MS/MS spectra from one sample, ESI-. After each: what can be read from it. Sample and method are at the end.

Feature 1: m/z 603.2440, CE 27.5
dominant (above 70% of base peak) at m/z 121.0296 [C7H5O2-] 603.2447 [C31H39O12- (precursor)].
minor (10-30%) at m/z 96.9601 191.0568 [C7H11O6-] 269.0671 [C12H13O7-].
trace (below 10%) at m/z 59.0139 [C2H3O2-] 71.0141 [C3H3O2-] 85.0297 [C4H5O2-] 89.0244 [C3H5O3-] 119.0501 [C8H7O-] 135.0451 [C8H7O2-].
What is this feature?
Best ion formula, uncertain: C31H39O12-.

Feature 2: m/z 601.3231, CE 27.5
dominant (above 70% of base peak) at m/z 59.0139 [C2H3O2-].
minor (10-30%) at m/z 209.1186 [C12H17O3-] 225.1134 [C12H17O4-] 257.1400 [C13H21O5-].
trace (below 10%) at m/z 68.9958 96.9601 112.9857 207.1029 [C12H15O3-].
What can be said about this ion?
Best ion formula, uncertain: C30H49O12-.
Candidates for C29H48O10 [M+HCOO]-, with the chance of each: Juvenimicin C, CCC1CC(C)C(=O)C=CC2(C)OC2C(C)C(CC)OC(=O)CC(O)C(C)C1OC1OC(C)C(O)C(O)C1O: 0.11; other: 0.89

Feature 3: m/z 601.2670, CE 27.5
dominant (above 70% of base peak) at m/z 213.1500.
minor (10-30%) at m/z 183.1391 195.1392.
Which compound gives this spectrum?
Formula candidates: C32H41O11- (score 0.24, explains 100%). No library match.

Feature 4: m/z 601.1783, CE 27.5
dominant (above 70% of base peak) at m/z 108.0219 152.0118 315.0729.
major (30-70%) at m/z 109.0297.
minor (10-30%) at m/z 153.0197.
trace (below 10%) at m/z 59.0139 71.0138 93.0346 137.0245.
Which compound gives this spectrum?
Formula candidates: C26H33O16- (score 0.84, explains 95%). Top candidate: [M-H]- of C26H34O16. Assuming C26H33O16-: main product ions: 315.0729 C13H15O9-, 153.0197 C7H5O4-, 137.0245 C7H5O3-, 109.0297 C6H5O2-, 93.0346 C6H5O-, 71.0138 C3H3O2-, 59.0139 C2H3O2-. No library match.

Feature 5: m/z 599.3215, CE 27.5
dominant (above 70% of base peak) at m/z 469.2971 [C29H41O5-].
major (30-70%) at m/z 517.3181 [C30H45O7-] 599.3218 [C34H47O9- (precursor)].
trace (below 10%) at m/z 61.9884 78.9189 487.3067 [C29H43O6-].
Identity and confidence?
Best ion formula, uncertain: C34H47O9-.

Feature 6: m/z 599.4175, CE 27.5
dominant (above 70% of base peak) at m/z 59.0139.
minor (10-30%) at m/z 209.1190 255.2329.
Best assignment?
Low-mass fragments fit 59.0139 C2H3O2-. Formula candidates: C33H59O9- (score 0.37, explains 82%). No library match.

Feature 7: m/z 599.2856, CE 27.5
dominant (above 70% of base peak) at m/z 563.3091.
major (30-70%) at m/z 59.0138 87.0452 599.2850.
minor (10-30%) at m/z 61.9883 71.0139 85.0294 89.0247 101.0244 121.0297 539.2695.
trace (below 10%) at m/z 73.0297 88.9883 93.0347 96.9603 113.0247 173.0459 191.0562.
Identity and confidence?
Precursor loses HCl to 563.3091. Low-mass fragments fit 173.0459 C7H9O5-, 113.0247 C5H5O3-, 101.0244 C4H5O3-, 93.0347 C6H5O-, 89.0247 C3H5O3-, 87.0452 C4H7O2-, 85.0294 C4H5O2-, 71.0139 C3H3O2-, 59.0138 C2H3O2-. No confident formula. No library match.

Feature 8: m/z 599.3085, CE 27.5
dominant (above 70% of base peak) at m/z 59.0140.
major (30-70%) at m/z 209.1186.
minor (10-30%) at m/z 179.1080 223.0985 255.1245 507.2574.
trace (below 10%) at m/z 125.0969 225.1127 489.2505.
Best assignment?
Low-mass fragments fit 59.0140 C2H3O2-. Formula candidates: C31H43N4O8- (score 0.19, explains 95%). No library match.

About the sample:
Study organism: Prunus persica
Mass spectrometer: Q Exactive
Title: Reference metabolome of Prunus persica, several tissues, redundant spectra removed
